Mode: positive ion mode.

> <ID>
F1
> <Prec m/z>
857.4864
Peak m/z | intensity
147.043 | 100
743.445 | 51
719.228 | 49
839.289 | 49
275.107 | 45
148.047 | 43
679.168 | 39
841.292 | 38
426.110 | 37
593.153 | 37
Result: Ion formula probably C44H73O16+. This ion alone may not settle the call. Retention time: 468 s.

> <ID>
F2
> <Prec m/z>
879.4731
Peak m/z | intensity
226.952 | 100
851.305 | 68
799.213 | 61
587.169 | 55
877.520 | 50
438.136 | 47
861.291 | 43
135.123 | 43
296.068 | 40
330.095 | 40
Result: Ion formula probably C44H72NaO16+. This scan alone may not settle the call. Retention time: 468 s.

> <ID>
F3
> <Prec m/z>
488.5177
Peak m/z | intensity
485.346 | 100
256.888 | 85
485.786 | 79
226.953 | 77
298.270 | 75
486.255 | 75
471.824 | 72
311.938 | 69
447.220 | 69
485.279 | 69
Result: Ion formula probably C32H67NNa+. This ion alone may not settle the call. Retention time: 630 s.

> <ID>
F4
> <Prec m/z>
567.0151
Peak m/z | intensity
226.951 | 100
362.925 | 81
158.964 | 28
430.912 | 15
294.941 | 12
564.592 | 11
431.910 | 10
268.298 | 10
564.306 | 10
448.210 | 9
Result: Reads as inorganic or metal-containing ion. This scan alone may not settle the call. Estimated probability 0.63. Retention time: 648 s.

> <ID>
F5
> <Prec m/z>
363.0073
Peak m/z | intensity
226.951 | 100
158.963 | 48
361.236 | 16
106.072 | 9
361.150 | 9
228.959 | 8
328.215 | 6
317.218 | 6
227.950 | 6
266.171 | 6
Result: Reads as inorganic or metal-containing ion. Estimated probability 0.80. Retention time: 656 s.

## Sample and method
Organism: Cyanobacteria
Acquired on: maXis
Preparation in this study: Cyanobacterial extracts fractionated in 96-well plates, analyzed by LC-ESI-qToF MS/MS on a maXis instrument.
Sample metadata: method: LC-ESI-qToF MS/MS, maXis
Dataset: Cyanobacteria
Repository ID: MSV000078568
